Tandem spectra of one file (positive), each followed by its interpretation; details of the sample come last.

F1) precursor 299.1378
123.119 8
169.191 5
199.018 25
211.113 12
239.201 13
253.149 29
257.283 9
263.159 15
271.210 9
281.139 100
Best ion formula, uncertain: C17H19N2O3+. This scan alone may not settle the call. Eluted at 3.3 min.

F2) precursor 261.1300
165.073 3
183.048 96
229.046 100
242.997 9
Best ion formula, uncertain: C10H22NaO6+. Another ion of the same compound would help confirm this. Much of the strong signal is not assigned to this ion. Eluted at 2.6 min.

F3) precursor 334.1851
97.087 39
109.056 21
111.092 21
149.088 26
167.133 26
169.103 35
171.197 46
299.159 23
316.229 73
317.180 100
Composition C15H28NO7+; not identified further. This scan alone may not settle the call. Eluted at 3.0 min.

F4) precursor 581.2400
253.097 33 C15H13N2O2+
295.107 45 C17H15N2O3+
297.123 28 C17H17N2O3+
402.181 9 C24H24N3O3+
463.213 11 C29H27N4O2+
508.210 15 C32H30NO5+
522.226 27
537.249 39 C32H33N4O4+
563.228 9 C33H31N4O5+
581.238 100 precursor
Ion C33H33N4O6+, likely [M+H]+ of C33H32N4O6; structure open. Estimated probability 0.75. Eluted at 2.4 min.

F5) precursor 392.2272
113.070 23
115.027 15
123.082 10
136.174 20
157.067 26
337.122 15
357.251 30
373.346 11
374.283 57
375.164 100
Fragments with one fitting formula: 113.070 C5H9N2O+. Eluted at 2.9 min.

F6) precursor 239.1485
123.042 14
125.021 9
133.086 100 C6H13O3+
151.096 8 C6H15O4+
177.112 13 C8H17O4+
181.084 24
193.084 17
193.122 9
195.123 8 C8H19O5+
221.115 11
[M+H]+ of C10H22O6; a weak lead is pentaethylene glycol, OCCOCCOCCOCCOCCO or something close to it. This scan alone may not settle the call. Estimated probability 0.60. Eluted at 2.6 min.
Chance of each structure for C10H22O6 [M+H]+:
pentaethylene glycol, OCCOCCOCCOCCOCCO (27%)
other (73%)

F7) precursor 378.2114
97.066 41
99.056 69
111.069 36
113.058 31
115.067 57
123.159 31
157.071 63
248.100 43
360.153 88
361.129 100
Best ion formula, uncertain: C17H32NO8+. This scan alone may not settle the call. Much of the strong signal is not assigned to this ion. Eluted at 3.0 min.

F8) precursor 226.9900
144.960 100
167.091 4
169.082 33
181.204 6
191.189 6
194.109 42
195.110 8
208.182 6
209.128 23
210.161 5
Reads as inorganic or metal-containing ion. This scan alone may not settle the call. Estimated probability 0.78. Eluted at 2.8 min.

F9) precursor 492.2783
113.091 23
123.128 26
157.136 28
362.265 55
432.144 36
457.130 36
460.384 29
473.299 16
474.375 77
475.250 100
Composition C23H42NO10+; not identified further. This scan alone may not settle the call. Eluted at 3.1 min.

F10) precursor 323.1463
123.041 7 C5H8NaO2+
179.106 3 C11H15O2+
193.083 5 C9H14NaO3+
209.078 21 C9H14NaO4+
223.094 3 C10H16NaO4+
235.131 4 C12H20NaO3+
263.125 11 C13H20NaO4+
305.136 3 C15H22NaO5+
305.173 5
323.146 100 precursor
Ion C15H24NaO6+, likely [M+Na]+ of C15H24O6; structure open. Estimated probability 0.73. Eluted at 2.9 min.

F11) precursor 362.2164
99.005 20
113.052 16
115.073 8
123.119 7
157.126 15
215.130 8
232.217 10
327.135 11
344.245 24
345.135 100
Composition C17H32NO7+; not identified further. This scan alone may not settle the call. Much of the strong signal is not assigned to this ion. Eluted at 3.0 min.

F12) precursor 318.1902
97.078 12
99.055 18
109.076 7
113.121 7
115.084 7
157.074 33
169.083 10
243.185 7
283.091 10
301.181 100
Composition C15H28NO6+; not identified further. This scan alone may not settle the call. Much of the strong signal is not assigned to this ion. Eluted at 3.2 min.

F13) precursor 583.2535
285.142 7
295.152 10 C14H21N3O4+•
296.130 9
297.132 100 C15H21O6+
299.127 11 C18H19O4+
538.296 7
539.369 10
565.314 17
566.275 28
Best ion formula, uncertain: C33H35N4O6+. This scan alone may not settle the call. Estimated probability 0.77. Eluted at 2.5 min.

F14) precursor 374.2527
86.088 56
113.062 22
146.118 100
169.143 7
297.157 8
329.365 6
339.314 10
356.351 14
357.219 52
Best ion formula, uncertain: C19H36NO6+. Eluted at 3.3 min.

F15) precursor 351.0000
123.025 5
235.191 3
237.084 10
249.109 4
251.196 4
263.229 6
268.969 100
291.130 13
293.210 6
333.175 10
Likely salt cluster ion: C8H12O8Na5+. This scan alone may not settle the call. Estimated probability 0.86. Eluted at 2.7 min.

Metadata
Species: Homo sapiens
Instrument: LTQ Velos ETD
Sample metadata: clinical group: reference population, no known metabolic disease; material: blood plasma; method: LC-MS/MS lipidomics positive mode
Title: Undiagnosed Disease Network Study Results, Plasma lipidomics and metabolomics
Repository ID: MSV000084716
